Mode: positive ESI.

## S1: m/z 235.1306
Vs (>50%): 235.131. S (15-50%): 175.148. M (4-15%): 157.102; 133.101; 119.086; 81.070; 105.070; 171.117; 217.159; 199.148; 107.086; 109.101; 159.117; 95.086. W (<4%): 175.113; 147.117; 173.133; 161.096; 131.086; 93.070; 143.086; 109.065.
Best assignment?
Best ion formula, uncertain: C12H20NaO3+. tR 6.8 min.
Assigned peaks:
235.131 C12H20NaO3+ precursor
175.113 C12H15O+
161.096 C11H13O+
159.117 C12H15+
157.102 C12H13+
147.117 C11H15+
143.086 C11H11+
133.101 C10H13+
131.086 C10H11+
119.086 C9H11+
109.101 C8H13+
109.065 C7H9O+
107.086 C8H11+
105.070 C8H9+
95.086 C7H11+
93.070 C7H9+
81.070 C6H9+

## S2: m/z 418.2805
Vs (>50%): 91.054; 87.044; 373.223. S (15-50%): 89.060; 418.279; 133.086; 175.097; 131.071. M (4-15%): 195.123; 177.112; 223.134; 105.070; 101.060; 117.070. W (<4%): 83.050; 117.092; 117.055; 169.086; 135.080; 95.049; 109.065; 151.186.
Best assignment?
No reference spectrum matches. Ranked ion formulas (unconfirmed): C21H40NO7+, score 0.81. If C21H40NO7+: fragment formulas: 373.223 C19H33O7+, 195.123 C8H19O5+, 177.112 C8H17O4+, 175.097 C8H15O4+, 133.086 C6H13O3+, 131.071 C6H11O3+, 117.070 C9H9+, 105.070 C8H9+, 101.060 C5H9O2+, 91.054 C7H7+, 89.060 C4H9O2+, 87.044 C4H7O2+. Precursor loses C2H7N to 373.223. tR 6.5 min.

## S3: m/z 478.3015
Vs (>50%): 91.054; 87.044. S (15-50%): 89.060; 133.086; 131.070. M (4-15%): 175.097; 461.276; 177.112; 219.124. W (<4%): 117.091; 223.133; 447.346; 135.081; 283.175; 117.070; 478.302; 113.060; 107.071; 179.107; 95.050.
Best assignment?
[M+NH4]+ of C23H40O9; best candidate, uncertain: OCCOCCOCCOCCOCCOCCOCCOCCOCc1ccccc1. Likely class: Benzene and substituted derivatives. tR 6.8 min.
Assigned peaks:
478.302 C23H44NO9+ precursor
461.276 C23H41O9+
219.124 C10H19O5+
177.112 C8H17O4+
175.097 C8H15O4+
133.086 C6H13O3+
131.070 C6H11O3+
91.054 C7H7+
89.060 C4H9O2+
87.044 C4H7O2+
Candidates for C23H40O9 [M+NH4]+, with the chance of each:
63% OCCOCCOCCOCCOCCOCCOCCOCCOCc1ccccc1
3% OCCOCCOCCOCCOCCOCCOCCOCC(O)Cc1ccccc1
34% none of these

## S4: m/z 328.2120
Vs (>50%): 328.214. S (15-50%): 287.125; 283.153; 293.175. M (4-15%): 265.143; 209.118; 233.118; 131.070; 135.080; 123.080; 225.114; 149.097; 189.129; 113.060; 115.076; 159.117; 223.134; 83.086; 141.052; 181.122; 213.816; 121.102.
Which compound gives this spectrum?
Likely formula C17H26O5 ([M+NH4]+, ion C17H30NO5+). This scan alone may not settle the call. tR 6.6 min.
Assigned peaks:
328.214 C17H30NO5+ precursor
293.175 C17H25O4+
283.153 C15H23O5+
265.143 C15H21O4+
233.118 C14H17O3+
209.118 C12H17O3+
181.122 C11H17O2+
159.117 C12H15+
149.097 C10H13O+
135.080 C9H11O+
131.070 C6H11O3+
123.080 C8H11O+
121.102 C9H13+
115.076 C6H11O2+
113.060 C6H9O2+
83.086 C6H11+

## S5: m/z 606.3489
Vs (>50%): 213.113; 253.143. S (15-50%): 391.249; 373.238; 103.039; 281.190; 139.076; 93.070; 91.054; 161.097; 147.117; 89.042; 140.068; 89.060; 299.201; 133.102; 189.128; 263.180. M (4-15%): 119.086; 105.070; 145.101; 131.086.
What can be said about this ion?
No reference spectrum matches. No formula scored well. Low-mass fragments fit 147.117 C11H15+, 145.101 C11H13+, 133.102 C10H13+, 131.086 C10H11+, 119.086 C9H11+, 105.070 C8H9+, 103.039 C4H7O3+, 93.070 C7H9+, 91.054 C7H7+, 89.060 C4H9O2+. Often a marker: 91.054 (benzyl or tropylium), 89.060 (polyethylene glycol unit); isomers are possible. tR 6.7 min.

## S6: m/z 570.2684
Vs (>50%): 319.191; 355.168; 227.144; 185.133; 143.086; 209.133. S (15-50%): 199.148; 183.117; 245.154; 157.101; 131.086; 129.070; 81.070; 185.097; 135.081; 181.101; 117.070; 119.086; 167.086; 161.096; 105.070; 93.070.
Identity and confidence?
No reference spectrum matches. No formula scored well. Low-mass fragments fit 157.101 C12H13+, 143.086 C11H11+, 135.081 C9H11O+, 131.086 C10H11+, 129.070 C10H9+, 119.086 C9H11+, 117.070 C9H9+, 105.070 C8H9+, 93.070 C7H9+, 81.070 C6H9+. tR 6.7 min.

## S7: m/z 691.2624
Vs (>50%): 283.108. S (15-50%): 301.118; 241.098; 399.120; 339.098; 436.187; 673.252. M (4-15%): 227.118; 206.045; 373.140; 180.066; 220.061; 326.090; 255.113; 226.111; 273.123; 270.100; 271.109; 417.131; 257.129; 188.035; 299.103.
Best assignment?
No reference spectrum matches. Ranked ion formulas (unconfirmed): C35H39N4O11+, score 0.12. Precursor loses H2O to 673.252. tR 6.4 min.

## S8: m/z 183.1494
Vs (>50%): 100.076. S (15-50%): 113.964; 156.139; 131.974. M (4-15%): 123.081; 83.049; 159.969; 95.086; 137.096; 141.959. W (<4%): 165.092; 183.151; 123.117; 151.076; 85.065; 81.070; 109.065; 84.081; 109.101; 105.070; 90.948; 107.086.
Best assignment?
Likely formula C10H18N2O ([M+H]+, ion C10H19N2O+). tR 6.5 min.
Assigned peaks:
183.151 C10H19N2O+ precursor
156.139 C9H18NO+
137.096 C9H13O+
123.081 C8H11O+
100.076 C5H10NO+
95.086 C7H11+
83.049 C5H7O+

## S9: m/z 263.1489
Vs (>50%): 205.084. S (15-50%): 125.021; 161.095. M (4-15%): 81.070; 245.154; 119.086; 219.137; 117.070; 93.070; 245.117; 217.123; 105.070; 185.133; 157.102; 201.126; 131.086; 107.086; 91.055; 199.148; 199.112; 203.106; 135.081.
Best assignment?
Best ion formula, uncertain: C12H23O6+. The call may need more than this one scan. tR 6.7 min.

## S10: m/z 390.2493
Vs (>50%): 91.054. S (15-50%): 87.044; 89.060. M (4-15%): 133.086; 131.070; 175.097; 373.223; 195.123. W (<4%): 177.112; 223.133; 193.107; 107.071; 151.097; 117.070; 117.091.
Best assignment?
Likely OCCOCCOCCOCCOCCOCCOCc1ccccc1 (C19H32O7, [M+NH4]+). Likely class: Benzene and substituted derivatives. tR 6.5 min.
Assigned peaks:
373.223 C19H33O7+
195.123 C8H19O5+
175.097 C8H15O4+
133.086 C6H13O3+
131.070 C6H11O3+
91.054 C7H7+ benzyl/tropylium
89.060 C4H9O2+
87.044 C4H7O2+
Candidates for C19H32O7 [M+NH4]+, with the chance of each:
74% OCCOCCOCCOCCOCCOCCOCc1ccccc1
26% none of these

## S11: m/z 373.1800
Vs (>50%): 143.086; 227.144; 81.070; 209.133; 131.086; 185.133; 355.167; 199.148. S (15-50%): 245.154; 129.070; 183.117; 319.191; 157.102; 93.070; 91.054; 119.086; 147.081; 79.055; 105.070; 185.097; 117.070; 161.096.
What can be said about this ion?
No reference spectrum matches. Ranked ion formulas (unconfirmed): C25H25O3+, score 0.87; C17H29N2O5S+, score 0.11. If C25H25O3+: main product ions: 227.144 C16H19O+, 209.133 C16H17+, 199.148 C15H19+, 185.133 C14H17+, 185.097 C13H13O+, 183.117 C14H15+, 161.096 C11H13O+, 157.102 C12H13+, 147.081 C10H11O+, 143.086 C11H11+, 131.086 C10H11+, 129.070 C10H9+, 119.086 C9H11+, 117.070 C9H9+, 105.070 C8H9+, 93.070 C7H9+, 91.054 C7H7+, 81.070 C6H9+, 79.055 C6H7+. tR 6.8 min.

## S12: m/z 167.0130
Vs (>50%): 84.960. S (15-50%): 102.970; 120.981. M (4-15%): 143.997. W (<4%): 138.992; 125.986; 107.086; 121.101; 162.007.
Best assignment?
Reads as inorganic or metal-containing ion. tR 6.6 min.

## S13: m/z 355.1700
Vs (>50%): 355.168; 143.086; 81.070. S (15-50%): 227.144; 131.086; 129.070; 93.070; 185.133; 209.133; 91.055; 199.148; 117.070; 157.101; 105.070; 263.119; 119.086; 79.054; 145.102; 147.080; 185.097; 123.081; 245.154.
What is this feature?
Best ion formula, uncertain: C20H28KO3+. tR 6.9 min.
Assigned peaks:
355.168 C20H28KO3+ precursor
263.119 C17H20K+
245.154 C16H21O2+
227.144 C16H19O+
209.133 C16H17+
199.148 C15H19+
185.133 C14H17+
185.097 C13H13O+
157.101 C12H13+
147.080 C10H11O+
145.102 C11H13+
143.086 C11H11+
131.086 C10H11+
129.070 C10H9+
123.081 C8H11O+
119.086 C9H11+
117.070 C9H9+
105.070 C8H9+
93.070 C7H9+
91.055 C7H7+
81.070 C6H9+
79.054 C6H7+

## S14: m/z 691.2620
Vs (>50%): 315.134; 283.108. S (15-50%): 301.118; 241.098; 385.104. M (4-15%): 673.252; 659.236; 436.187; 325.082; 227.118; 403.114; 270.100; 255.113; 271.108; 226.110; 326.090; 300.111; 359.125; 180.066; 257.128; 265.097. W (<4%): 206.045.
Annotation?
Best ion formula, uncertain: C35H39N4O11+. tR 6.8 min.
Assigned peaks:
673.252 C35H37N4O10+
659.236 C34H35N4O10+
436.187 C24H26N3O5+
403.114 C19H19N2O8+
385.104 C19H17N2O7+
359.125 C18H19N2O6+
325.082 C17H13N2O5+
315.134 C17H19N2O4+
301.118 C16H17N2O4+
283.108 C16H15N2O3+
271.108 C15H15N2O3+
265.097 C16H13N2O2+
257.128 C15H17N2O2+
255.113 C15H15N2O2+
241.098 C14H13N2O2+
227.118 C14H15N2O+
180.066 C9H10NO3+

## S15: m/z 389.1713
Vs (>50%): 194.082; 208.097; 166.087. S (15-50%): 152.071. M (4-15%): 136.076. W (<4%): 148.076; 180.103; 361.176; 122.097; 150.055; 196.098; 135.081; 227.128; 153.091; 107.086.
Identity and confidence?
Likely formula C20H24N2O6 ([M+H]+, ion C20H25N2O6+). tR 6.4 min.
Assigned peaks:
208.097 C11H14NO3+
194.082 C10H12NO3+
166.087 C9H12NO2+
152.071 C8H10NO2+
136.076 C8H10NO+
Candidates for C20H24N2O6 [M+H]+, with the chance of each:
45% COC(=O)CCc1c(Cc2[nH]c(C=O)c(C)c2CCC(=O)O)[nH]c(C=O)c1C
55% none of these

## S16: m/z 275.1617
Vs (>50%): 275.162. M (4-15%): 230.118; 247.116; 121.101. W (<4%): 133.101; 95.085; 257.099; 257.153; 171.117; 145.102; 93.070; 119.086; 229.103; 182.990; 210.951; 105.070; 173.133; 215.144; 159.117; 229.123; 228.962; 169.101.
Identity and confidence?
Likely formula C15H24O3 ([M+Na]+, ion C15H24NaO3+). This scan alone may not settle the call. tR 6.8 min.
Assigned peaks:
275.162 C15H24NaO3+ precursor
215.144 C15H19O+
173.133 C13H17+
171.117 C13H15+
169.101 C13H13+
159.117 C12H15+
145.102 C11H13+
133.101 C10H13+
121.101 C9H13+
119.086 C9H11+
105.070 C8H9+
95.085 C7H11+
93.070 C7H9+

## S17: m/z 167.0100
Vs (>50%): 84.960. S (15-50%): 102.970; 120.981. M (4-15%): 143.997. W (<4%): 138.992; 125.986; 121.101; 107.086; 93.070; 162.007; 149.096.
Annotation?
Likely calcium adduct ion: CaC3H8N2O2Na+. tR 6.5 min.

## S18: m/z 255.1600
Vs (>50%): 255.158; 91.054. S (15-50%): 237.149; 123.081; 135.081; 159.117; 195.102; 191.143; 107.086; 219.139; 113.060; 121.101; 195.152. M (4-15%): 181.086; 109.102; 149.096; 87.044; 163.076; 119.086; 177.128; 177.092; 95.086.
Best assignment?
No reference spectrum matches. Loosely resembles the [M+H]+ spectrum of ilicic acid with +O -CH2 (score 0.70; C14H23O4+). Ranked ion formulas (unconfirmed): C14H23O4+, score 0.89. If C14H23O4+: assigned ions: 237.149 C14H21O3+, 219.139 C14H19O2+, 195.102 C11H15O3+, 191.143 C13H19O+, 181.086 C10H13O3+, 177.128 C12H17O+, 177.092 C11H13O2+, 159.117 C12H15+, 149.096 C10H13O+, 135.081 C9H11O+, 123.081 C8H11O+, 121.101 C9H13+, 119.086 C9H11+, 113.060 C6H9O2+, 109.102 C8H13+, 107.086 C8H11+, 95.086 C7H11+, 91.054 C7H7+, 87.044 C4H7O2+. Precursor loses H2O to 237.149, 2 H2O to 219.139, CH2O2 + H2O to 191.143, C6H10O4 to 109.102. tR 6.6 min.

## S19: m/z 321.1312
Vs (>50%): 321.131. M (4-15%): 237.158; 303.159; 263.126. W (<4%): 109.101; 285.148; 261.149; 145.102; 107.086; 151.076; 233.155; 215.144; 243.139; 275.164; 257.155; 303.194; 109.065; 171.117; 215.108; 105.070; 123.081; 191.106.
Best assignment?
Best ion formula, uncertain: C15H22NaO6+. tR 6.4 min.
Assigned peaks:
321.131 C15H22NaO6+ precursor
263.126 C13H20NaO4+
191.106 C12H15O2+
171.117 C13H15+
151.076 C9H11O2+
145.102 C11H13+
123.081 C8H11O+
109.101 C8H13+
109.065 C7H9O+
107.086 C8H11+
105.070 C8H9+

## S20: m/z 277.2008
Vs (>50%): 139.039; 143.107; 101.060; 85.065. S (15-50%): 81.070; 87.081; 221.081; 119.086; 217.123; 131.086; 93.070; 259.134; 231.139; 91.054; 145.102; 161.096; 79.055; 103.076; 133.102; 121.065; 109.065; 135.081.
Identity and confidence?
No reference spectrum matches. No formula scored well. Low-mass fragments fit 145.102 C11H13+, 143.107 C8H15O2+, 133.102 C10H13+, 103.076 C5H11O2+, 101.060 C5H9O2+, 87.081 C5H11O+, 85.065 C5H9O+. tR 6.5 min.

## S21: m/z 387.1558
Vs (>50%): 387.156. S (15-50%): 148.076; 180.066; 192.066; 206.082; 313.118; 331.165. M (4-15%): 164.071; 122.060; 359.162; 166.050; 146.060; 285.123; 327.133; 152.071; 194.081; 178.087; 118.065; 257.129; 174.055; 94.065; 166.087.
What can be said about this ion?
Likely formula C20H22N2O6 ([M+H]+, ion C20H23N2O6+). tR 6.5 min.
Assigned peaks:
387.156 C20H23N2O6+ precursor
359.162 C19H23N2O5+
331.165 C18H23N2O4+
327.133 C18H19N2O4+
313.118 C17H17N2O4+
285.123 C16H17N2O3+
257.129 C15H17N2O2+
206.082 C11H12NO3+
194.081 C10H12NO3+
192.066 C10H10NO3+
180.066 C9H10NO3+
178.087 C10H12NO2+
174.055 C10H8NO2+
166.087 C9H12NO2+
166.050 C8H8NO3+
164.071 C9H10NO2+
152.071 C8H10NO2+
148.076 C9H10NO+
146.060 C9H8NO+
122.060 C7H8NO+
118.065 C8H8N+
94.065 C6H8N+

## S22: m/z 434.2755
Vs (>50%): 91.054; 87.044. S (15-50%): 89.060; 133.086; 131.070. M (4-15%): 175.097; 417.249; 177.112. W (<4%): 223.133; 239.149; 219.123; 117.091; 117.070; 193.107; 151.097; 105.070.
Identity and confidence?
Likely OCCOCCOCCOCCOCCOCCOCCOCc1ccccc1 (C21H36O8, [M+NH4]+). Likely class: Benzene and substituted derivatives. tR 6.6 min.
Assigned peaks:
417.249 C21H37O8+
177.112 C8H17O4+
175.097 C8H15O4+
133.086 C6H13O3+
131.070 C6H11O3+
91.054 C7H7+ benzyl/tropylium
89.060 C4H9O2+
87.044 C4H7O2+
Candidates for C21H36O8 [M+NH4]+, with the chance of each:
74% OCCOCCOCCOCCOCCOCCOCCOCc1ccccc1
26% none of these

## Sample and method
Organism: Pseudo-nitzschia delicatissima
Mass spectrometer: Q-Exactive
Extract: filtered (DOM)
Material: culture dissolved organic matter
Dataset: Pseudonitzschia Metabolomes
Tags: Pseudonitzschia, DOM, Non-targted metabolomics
